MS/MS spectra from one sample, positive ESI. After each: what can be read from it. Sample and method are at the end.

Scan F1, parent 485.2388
69.0343 7 C4H5O+
85.0289 14 C4H5O2+
105.0184 12 C3H5O4+
135.1169 10 C10H15+
137.1329 13 C10H17+
163.1114 13 C11H15O+
219.1744 100 C15H23O+
221.1898 35 C15H25O+
237.1847 63 C15H25O2+
241.0851 29 C15H13O3+
243.0918 8
313.2731 19
335.1388 8
335.4125 17
Assignment: Ion formula probably C24H37O10+. Retention 345 s.

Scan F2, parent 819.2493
85.0289 8 C4H5O2+
97.0288 3
121.9304 3
127.0395 2
420.7293 3
459.1226 100 C30H19O5+
471.5388 3
476.1248 13 C30H20O6+•
477.1329 46 C30H21O6+
621.1762 15 C36H29O10+
639.1849 80 C36H31O11+
Assignment: C42H43O17+; most likely C42H42O17 as [M+H]+. No structure assigned. Class: Anthracenes. Retention 305 s.

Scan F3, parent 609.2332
147.0440 100 C9H7O2+
301.1421 5
313.1429 18 C19H21O4+
343.1537 31 C20H23O5+
367.1541 8 C22H23O5+
379.1551 3
397.1655 3
409.1645 10 C24H25O6+
443.1841 7 C28H27O5+
445.1899 5
463.1952 15 C24H31O9+
471.1801 14 C29H27O6+
489.1896 33 C29H29O7+
609.2315 8 C33H37O11+ (precursor)
Assignment: Ion formula probably C33H37O11+. Retention 361 s.

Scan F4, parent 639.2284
55.0550 5 C4H7+
83.0497 30 C5H7O+
233.0801 5 C13H13O4+
245.0810 3
257.0809 13 C15H13O4+
275.0912 100 C15H15O5+
299.0913 15 C17H15O5+
323.0912 3
341.1011 9 C19H17O6+
359.1124 4
377.1224 7 C19H21O8+
441.1564 3
459.1653 12 C24H27O9+
477.1756 42 C24H29O10+
Assignment: Ion formula probably C30H39O15+. Retention 279 s.

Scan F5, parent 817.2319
85.0291 10 C4H5O2+
177.0545 7 C10H9O3+
239.0696 6 C15H11O3+
465.1396 4 C22H25O11+
475.1173 81 C30H19O6+
477.1324 14 C30H21O6+
491.1125 5 C30H19O7+
492.1193 11 C30H20O7+•
493.1277 100 C30H21O7+
495.1425 13 C30H23O7+
517.1288 4 C32H21O7+
619.1575 5 C36H27O10+
637.1661 10
655.1799 80 C36H31O12+
Assignment: Ion formula probably C42H41O17+. Retention 307 s.

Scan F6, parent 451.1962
127.0390 29 C6H7O3+
275.0913 2 C15H15O5+
301.0849 3
319.0972 3 C20H15O4+
331.1535 18 C19H23O5+
347.0918 3
359.1131 3
361.1636 6 C20H25O6+ loss of C3H6O3
363.1217 4 C22H19O5+ loss of CH12O4
365.1017 3
385.1642 3 C22H25O6+ loss of CH6O3
415.1746 13 C23H27O7+ loss of 2 H2O
433.1852 27 C23H29O8+ loss of H2O
451.1956 100 C23H31O9+ (precursor)
Assignment: C23H31O9+; most likely C23H30O9 as [M+H]+. No structure assigned. Retention 325 s.
Ranked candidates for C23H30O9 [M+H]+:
CCCCOc1cc(C)c2c(=O)cc(CC(C)=O)oc2c1C1OC(CO)C(O)C(O)C1O 10%
other 90%

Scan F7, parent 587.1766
69.0341 18 C4H5O+
83.0496 18 C5H7O+
109.0287 9 C6H5O2+
239.0700 100 C15H11O3+
267.0652 5 C16H11O4+
335.4037 5
339.1224 5 C20H19O5+
341.0656 24 C18H13O7+
342.0728 11 C18H14O7+•
347.0896 5
365.1026 5 C21H17O6+
469.1140 7 C24H21O10+
487.1230 5 C24H23O11+
543.3153 4
Assignment: Ion formula probably C29H31O13+. Retention 349 s.

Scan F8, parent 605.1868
69.0341 10 C4H5O+
109.0286 5 C6H5O2+
239.0699 100 C15H11O3+
267.0649 7 C16H11O4+
281.0811 5 C17H13O4+
319.0950 4
329.0794 4
341.0652 22 C18H13O7+
342.0726 5
347.0907 5 C21H15O5+
365.1017 6 C21H17O6+
451.1018 5
469.1114 6 C24H21O10+
487.1243 11 C24H23O11+
Assignment: C29H33O14+; most likely C29H32O14 as [M+H]+. No structure assigned. Retention 360 s.

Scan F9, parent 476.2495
97.0287 4 C5H5O2+
99.0079 3
109.0285 3
111.1171 4
123.0442 12 C7H7O2+
127.0389 6 C6H7O3+
139.1117 6 C9H15O+
141.0545 47 C7H9O3+
145.0494 3
157.1221 6 C9H17O2+
159.0651 100 C7H11O4+
267.0867 2
285.0959 7 C13H17O7+
303.1067 5 C13H19O8+
Assignment: C22H38NO10+; most likely C22H34O10 as [M+NH4]+. No structure assigned. Retention 373 s.

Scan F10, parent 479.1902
233.0807 100 C13H13O4+
289.0523 11 C9H14NaO9+
392.7834 2
395.1329 40
409.1760 2
435.2018 3
479.1885 46 C22H32NaO10+ (precursor)
Assignment: C22H32NaO10+; most likely C22H32O10 as [M+Na]+. No structure assigned. This scan alone may not settle the call. Retention 338 s.
Ranked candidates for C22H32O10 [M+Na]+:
CC1=CC(=O)CC(C)(C)C1C=CC(C)OC1OC(COC(=O)CC(=O)O)C(O)C(O)C1O (in silico) 13%
other 87%

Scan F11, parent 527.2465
139.0520 2
141.0552 2 C7H9O3+
195.1177 2 C15H15+
245.0619 5
261.1821 3 C15H26NaO2+
279.1920 6 C15H28NaO3+
289.0520 8 C9H14NaO9+
383.2537 2
423.2344 3 C21H36NaO7+
441.2428 5
465.2468 9 C23H38NaO8+ loss of CH2O3
483.2551 31 C23H40NaO9+ loss of CO2
509.2370 27 C24H38NaO10+ loss of H2O
527.2452 100 C24H40NaO11+ (precursor)
Assignment: C24H40NaO11+; most likely C24H40O11 as [M+Na]+. No structure assigned. Retention 323 s.

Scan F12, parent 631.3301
61.9815 2
116.8862 3
134.0677 3
239.0694 7 C15H11O3+
243.8291 3
290.1292 3
383.2754 8 C20H40NaO5+
522.9073 3
545.3276 12 C26H50NaO10+ loss of C3H2O3
587.3392 73 C28H52NaO11+ loss of CO2
613.7130 4
631.3279 100 C29H52NaO13+ (precursor)
Assignment: C29H52NaO13+; most likely C29H52O13 as [M+Na]+. No structure assigned. Retention 323 s.

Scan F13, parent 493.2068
85.0654 6 C5H9O+
217.0856 3 C13H13O3+
247.0962 12 C14H15O4+
259.0961 19 C15H15O4+
275.0901 3
289.1068 69 C16H17O5+
301.1060 3 C17H17O5+
313.1065 12 C18H17O5+
331.1535 5 C19H23O5+
355.1170 7
373.1647 51 C21H25O6+
391.1382 12 C20H23O8+
409.1481 5 C20H25O9+ loss of C5H8O
493.2061 100 C25H33O10+ (precursor)
Assignment: C25H33O10+; most likely C25H32O10 as [M+H]+. No structure assigned. This scan alone may not settle the call. Retention 327 s.

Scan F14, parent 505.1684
105.0185 4 C3H5O4+
127.0386 4 C6H7O3+
195.0020 3
203.1793 5 C15H23+
204.1824 7
211.0739 5 C12H12NaO2+
239.0700 36 C15H11O3+
257.0797 13 C13H14NaO4+
257.1135 6
289.0532 5 C9H14NaO9+
341.0656 4
451.0984 4
461.1771 23 C22H30NaO9+ loss of CO2
505.1660 100 C23H30NaO11+ (precursor)
Assignment: Ion formula probably C23H30NaO11+. Retention 329 s.

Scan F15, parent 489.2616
81.0704 12 C6H9+
95.0860 11 C7H11+
109.1014 8 C8H13+
121.1015 8 C9H13+
123.1168 9 C9H15+
135.1169 12 C10H15+
155.0102 48 C3H8O5P+
159.1165 9 C12H15+
163.1483 10 C12H19+
243.2099 20 C18H27+
261.2210 42 C18H29O+
317.2464 15 C21H33O2+
335.2578 100 C21H35O3+
471.2512 13 C24H40O7P+ loss of H2O
Assignment: Ion formula probably C24H42O8P+. Retention 371 s.

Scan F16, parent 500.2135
97.0289 15 C5H5O2+
99.0081 7 C4H3O3+
109.0285 19 C6H5O2+
123.0442 24 C7H7O2+
127.0391 25 C6H7O3+
141.0545 79 C7H9O3+
145.0493 8 C6H9O4+
159.0652 100 C7H11O4+
181.0854 7 C10H13O3+
213.0756 9 C10H13O5+
217.1594 6 C15H21O+
267.0856 5 C13H15O6+
285.0963 10 C13H17O7+
303.1093 5 C13H19O8+
Assignment: C23H34NO11+; most likely C23H30O11 as [M+NH4]+. No structure assigned. This scan alone may not settle the call. Retention 364 s.

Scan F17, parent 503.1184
85.0289 16 C4H5O2+
97.0288 17 C5H5O2+
105.0185 15 C3H5O4+
115.0390 24 C5H7O3+
239.0700 33 C15H11O3+
267.0647 65 C16H11O4+
278.0572 21 C17H10O4+•
279.0652 21 C17H11O4+
285.0752 18 C16H13O5+
291.0646 15 C18H11O4+
295.0598 88 C17H11O5+
307.0599 31 C18H11O5+
457.0799 64
475.0907 100
Assignment: C24H23O12+; most likely C24H22O12 as [M+H]+. No structure assigned. Retention 298 s.

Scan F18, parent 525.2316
91.0833 1
243.0465 1
245.0629 1 C8H14NaO7+
259.1671 3 C15H24NaO2+
261.1818 6 C15H26NaO2+
277.1775 10 C15H26NaO3+
287.0371 8 C9H12NaO9+
289.0537 8 C9H14NaO9+
439.2024 5
457.2087 2 C22H33O10+ loss of C2H5NaO
463.2336 2
481.2440 23
507.2196 10 C24H36NaO10+ loss of H2O
525.2301 100 C24H38NaO11+ (precursor)
Assignment: C24H38NaO11+; most likely C24H38O11 as [M+Na]+. No structure assigned. Retention 318 s.

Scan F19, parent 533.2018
83.0496 16 C5H7O+
85.0291 4 C4H5O2+
85.0654 6 C5H9O+
97.0289 5 C5H5O2+
109.0290 6 C6H5O2+
127.0389 8 C6H7O3+
229.1075 4 C11H17O5+
239.0704 6 C15H11O3+
254.0591 5
267.1016 10 C17H15O3+
269.0805 100 C16H13O4+
271.0969 12 C16H15O4+
285.1121 7 C17H17O4+
287.0914 8 C16H15O5+
Assignment: Ion formula probably C27H33O11+. Retention 334 s.

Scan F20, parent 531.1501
69.0341 4 C4H5O+
85.0289 4 C4H5O2+
109.0285 5 C6H5O2+
127.0391 7 C6H7O3+
211.0757 3
239.0700 100 C15H11O3+
281.0804 10 C17H13O4+
283.0962 37 C17H15O4+
305.0802 3
307.0959 12 C19H15O4+
319.0961 6 C20H15O4+
335.3772 4
347.0897 4
367.0815 9 C20H15O7+
Assignment: Ion formula probably C26H27O12+. Retention 336 s.

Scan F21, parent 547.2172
95.0496 92 C6H7O+
121.0284 21 C7H5O2+
121.0649 26 C8H9O+
139.0753 84 C8H11O2+
247.0965 44 C14H15O4+
259.0962 100 C15H15O4+
289.1066 73 C16H17O5+
313.1068 41 C18H17O5+
355.1177 36 C20H19O6+
357.1109 20
383.1479 20 C22H23O6+
391.1383 42 C20H23O8+
427.1748 99 C24H27O7+
547.2159 80 C28H35O11+ (precursor)
Assignment: Ion formula probably C28H35O11+. Retention 295 s.

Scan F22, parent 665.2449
57.0706 6 C4H9+
127.0389 4 C6H7O3+
145.0497 3
211.0748 13 C14H11O2+
229.1074 8 C11H17O5+
234.0550 3
239.0701 100 C15H11O3+
257.0807 17 C15H13O4+
300.0624 3
303.0017 2
350.4260 3
401.2620 2
419.1332 5 C21H23O9+
463.0811 3
Assignment: C32H41O15+; most likely C32H40O15 as [M+H]+. No structure assigned. This scan alone may not settle the call. Retention 338 s.

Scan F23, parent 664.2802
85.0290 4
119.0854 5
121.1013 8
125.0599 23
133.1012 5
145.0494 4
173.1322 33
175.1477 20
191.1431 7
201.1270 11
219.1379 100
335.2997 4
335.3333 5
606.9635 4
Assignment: Tentative formulas, best first: C29H46NO16+ 0.90. The first would be C29H42O16 as [M+NH4]+. Under C29H46NO16+: peaks explained: 219.1379 C14H19O2+, 201.1270 C14H17O+, 191.1431 C13H19O+, 175.1477 C13H19+, 173.1322 C13H17+, 145.0494 C6H9O4+, 133.1012 C10H13+, 125.0599 C7H9O2+, 121.1013 C9H13+, 119.0854 C9H11+. Retention 285 s.

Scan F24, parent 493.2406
257.1147 34 C14H18NaO3+
331.1877 100 C18H28NaO4+
339.2864 3
493.2404 44 C24H38NaO9+ (precursor)
Assignment: Ion formula probably C24H38NaO9+. Retention 368 s.

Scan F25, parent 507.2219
127.0387 5 C6H7O3+
211.0752 13 C14H11O2+
212.0787 10
213.0814 6
239.0697 39 C15H11O3+
240.0733 23
241.0759 26
245.0627 13 C8H14NaO7+
259.0864 5
289.0527 25 C9H14NaO9+
335.2574 7
421.2199 8 C21H34NaO7+ loss of C3H2O3
463.2294 38 C23H36NaO8+ loss of CO2
507.2200 100 C24H36NaO10+ (precursor)
Assignment: Ion formula probably C24H36NaO10+. Retention 324 s.

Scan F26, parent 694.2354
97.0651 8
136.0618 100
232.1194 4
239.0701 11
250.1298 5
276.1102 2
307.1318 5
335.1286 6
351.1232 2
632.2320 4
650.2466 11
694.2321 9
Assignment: Neutral losses: CO2 to 650.2466. Low-mass fragments fit 97.0651 C6H9O+. Retention 304 s.

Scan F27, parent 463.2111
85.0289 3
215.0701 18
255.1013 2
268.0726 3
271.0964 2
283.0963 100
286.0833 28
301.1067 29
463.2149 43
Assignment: Tentative formulas, best first: C28H31O6+ 0.88. Under C28H31O6+: fragments: 301.1067 C17H17O5+, 283.0963 C17H15O4+, 215.0701 C13H11O3+. Retention 286 s.

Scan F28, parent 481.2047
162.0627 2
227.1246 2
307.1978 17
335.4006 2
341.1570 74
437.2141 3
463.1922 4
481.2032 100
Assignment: Tentative formulas, best first: C26H27F2N4O3+ 0.25. Retention 367 s.

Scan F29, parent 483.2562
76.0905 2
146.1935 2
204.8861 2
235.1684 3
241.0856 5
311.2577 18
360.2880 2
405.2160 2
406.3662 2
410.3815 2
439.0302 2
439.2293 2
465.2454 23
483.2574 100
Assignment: Neutral losses: H2O to 465.2454. Tentative formulas, best first: C23H40NaO9+ 0.61; C20H39N2O11+ 0.22. The first would be C23H40O9 as [M+Na]+. Under C23H40NaO9+: assigned ions: 465.2454 C23H38NaO8+, 439.2293 C21H36NaO8+, 311.2577 C19H35O3+, 241.0856 C15H13O3+, 235.1684 C15H23O2+. Retention 357 s.

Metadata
Source: Aloe vera
Mass spectrometer: Orbitrap Fusion
Material: leaf
Setting: botanical garden, adult live plants
Title: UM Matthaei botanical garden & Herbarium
Tags: Plant peptides
